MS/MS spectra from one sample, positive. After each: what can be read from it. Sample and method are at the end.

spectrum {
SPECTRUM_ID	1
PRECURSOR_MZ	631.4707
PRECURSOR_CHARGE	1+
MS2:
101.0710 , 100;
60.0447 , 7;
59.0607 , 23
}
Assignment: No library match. Formula: undetermined. Fragments with one fitting formula: 101.0710 C4H9N2O+, 60.0447 C2H6NO+, 59.0607 C2H7N2+. tR 9.9 min.

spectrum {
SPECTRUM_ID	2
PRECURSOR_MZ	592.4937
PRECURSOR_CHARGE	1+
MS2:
310.3072 , 22;
295.2255 , 9;
277.2158 , 26 (C18H29O2+);
173.1178 , 8 (C9H17O3+);
135.1169 , 13 (C10H15+);
125.0959 , 27 (C8H13O+);
123.1172 , 8 (C9H15+);
121.1009 , 10 (C9H13+);
109.1012 , 28 (C8H13+);
107.0854 , 13 (C8H11+);
101.0711 , 100;
97.1012 , 24 (C7H13+);
95.0856 , 40 (C7H11+);
93.0699 , 11 (C7H9+);
89.0597 , 9;
83.0855 , 23 (C6H11+);
81.0700 , 51 (C6H9+);
79.0541 , 9 (C6H7+);
69.0701 , 13 (C5H9+);
67.0545 , 37 (C5H7+);
59.0607 , 13;
57.0703 , 11 (C4H9+)
}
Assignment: Best ion formula, uncertain: C36H66NO5+. Confidence 0.53. tR 9.5 min.

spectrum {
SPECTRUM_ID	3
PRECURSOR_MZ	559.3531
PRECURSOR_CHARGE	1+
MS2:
296.1111 , 14;
295.1077 , 85 (C17H15N2O3+);
278.1006 , 16;
277.0971 , 100 (C17H13N2O2+);
250.1057 , 3;
249.1022 , 22 (C16H13N2O+);
105.0336 , 7 (C7H5O+);
95.0855 , 2;
81.0699 , 2
}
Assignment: Best ion formula, uncertain: C35H47N2O4+. Confidence 0.54. tR 9.5 min.

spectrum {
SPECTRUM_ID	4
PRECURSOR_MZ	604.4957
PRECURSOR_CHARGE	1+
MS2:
105.0007 , 12 (C3H5O2S+);
75.1001 , 5;
74.0965 , 100;
74.0600 , 7;
73.0761 , 14;
71.0856 , 4;
57.0703 , 4
}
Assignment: Best ion formula, uncertain: C34H70NO5S+. Confidence 0.64. tR 9.7 min.

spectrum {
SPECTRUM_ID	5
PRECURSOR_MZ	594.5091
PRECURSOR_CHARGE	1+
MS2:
311.3140 , 30;
310.3092 , 92;
309.3271 , 29;
277.2163 , 63 (C18H29O2+);
195.1380 , 32 (C12H19O2+);
149.1331 , 34 (C11H17+);
139.1119 , 50 (C9H15O+);
135.1165 , 49 (C10H15+);
133.1013 , 27 (C10H13+);
125.0962 , 52 (C8H13O+);
123.1172 , 28 (C9H15+);
121.1012 , 44 (C9H13+);
109.1012 , 50 (C8H13+);
107.0859 , 37 (C8H11+);
97.1015 , 43 (C7H13+);
95.0855 , 63 (C7H11+);
93.0700 , 50 (C7H9+);
83.0857 , 38 (C6H11+);
81.0700 , 100 (C6H9+);
71.0858 , 28 (C5H11+);
69.0699 , 43 (C5H9+);
67.0545 , 64 (C5H7+)
}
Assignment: Likely formula C36H64O5 ([M+NH4]+, ion C36H68NO5+). Class: Fatty Acyls. Confidence 0.78. tR 10.0 min.

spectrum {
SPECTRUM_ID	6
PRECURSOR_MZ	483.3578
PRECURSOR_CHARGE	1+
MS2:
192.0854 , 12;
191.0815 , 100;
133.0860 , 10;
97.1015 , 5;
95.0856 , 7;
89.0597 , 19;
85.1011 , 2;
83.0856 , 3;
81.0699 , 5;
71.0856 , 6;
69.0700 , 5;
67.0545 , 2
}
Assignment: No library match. Formula: undetermined. Fragments with one fitting formula: 133.0860 C6H13O3+, 95.0856 C7H11+, 89.0597 C4H9O2+, 81.0699 C6H9+, 71.0856 C5H11+, 69.0700 C5H9+. Often a marker: 89.0597 (polyethylene glycol unit); isomers are possible. tR 9.4 min.

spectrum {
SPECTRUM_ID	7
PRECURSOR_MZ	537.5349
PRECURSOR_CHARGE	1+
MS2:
300.3085 , 3;
299.3053 , 22 (C18H39N2O+);
283.2823 , 20;
282.2784 , 100 (C18H36NO+);
281.2950 , 25 (C18H37N2+)
}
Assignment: Tentatively N-[2-(hexadecanoylamino)ethyl]hexadecanamide, CCCCCCCCCCCCCCCC(=O)NCCNC(=O)CCCCCCCCCCCCCCC or a related isomer (C34H68N2O2, [M+H]+). Confidence 0.68. tR 9.8 min.
Structure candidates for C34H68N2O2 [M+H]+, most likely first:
- N-[2-(hexadecanoylamino)ethyl]hexadecanamide, CCCCCCCCCCCCCCCC(=O)NCCNC(=O)CCCCCCCCCCCCCCC: 68%
- not listed: 32%

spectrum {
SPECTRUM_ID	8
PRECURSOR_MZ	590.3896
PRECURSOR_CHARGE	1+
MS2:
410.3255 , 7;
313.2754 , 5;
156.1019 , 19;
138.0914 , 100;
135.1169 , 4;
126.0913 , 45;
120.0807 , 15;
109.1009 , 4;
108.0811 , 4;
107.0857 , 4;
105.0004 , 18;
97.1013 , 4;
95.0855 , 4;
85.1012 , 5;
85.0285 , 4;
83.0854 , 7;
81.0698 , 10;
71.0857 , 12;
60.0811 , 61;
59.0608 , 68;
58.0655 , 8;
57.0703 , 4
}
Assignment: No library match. Formula: undetermined. Fragments with one fitting formula: 156.1019 C8H14NO2+, 138.0914 C8H12NO+, 126.0913 C7H12NO+, 120.0807 C8H10N+, 83.0854 C6H11+, 81.0698 C6H9+, 71.0857 C5H11+, 60.0811 C3H10N+, 59.0608 C2H7N2+, 58.0655 C3H8N+. tR 9.8 min.

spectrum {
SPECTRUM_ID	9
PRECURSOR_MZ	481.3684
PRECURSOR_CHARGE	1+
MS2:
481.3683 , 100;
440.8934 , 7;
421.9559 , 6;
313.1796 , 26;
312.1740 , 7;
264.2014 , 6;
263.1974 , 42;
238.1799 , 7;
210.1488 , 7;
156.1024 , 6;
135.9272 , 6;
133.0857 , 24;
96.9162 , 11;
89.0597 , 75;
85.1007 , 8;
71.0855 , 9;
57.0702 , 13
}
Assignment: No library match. Formula: undetermined. Fragments with one fitting formula: 156.1024 C8H14NO2+, 133.0857 C6H13O3+, 89.0597 C4H9O2+, 85.1007 C6H13+, 71.0855 C5H11+, 57.0702 C4H9+. Often a marker: 133.0857 (polyethylene glycol unit), 89.0597 (polyethylene glycol unit); isomers are possible. tR 9.6 min.

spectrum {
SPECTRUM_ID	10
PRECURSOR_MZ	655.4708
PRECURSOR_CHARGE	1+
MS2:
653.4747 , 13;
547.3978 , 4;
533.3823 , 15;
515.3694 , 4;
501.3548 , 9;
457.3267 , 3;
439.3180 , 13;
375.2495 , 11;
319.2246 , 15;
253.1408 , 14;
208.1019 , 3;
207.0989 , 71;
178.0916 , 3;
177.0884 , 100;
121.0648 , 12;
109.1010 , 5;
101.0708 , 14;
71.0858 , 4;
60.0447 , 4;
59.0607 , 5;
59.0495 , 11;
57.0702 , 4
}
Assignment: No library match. Formula: undetermined. Fragments with one fitting formula: 121.0648 C8H9O+, 101.0708 C4H9N2O+, 59.0495 C3H7O+. tR 9.4 min.

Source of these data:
Organisms in the study include: Alternaria sp. CIGOM4, Penicillium echinulatum CONTIG4, Biatriospora sp. CIGOM2, Penicillium sp. CIGOM10
Mass spectrometer: Q Exactive Plus
Material: rice culture organic extract
Title: CIGOM SELECTED 15 g 20210726 MASSIVE
Repository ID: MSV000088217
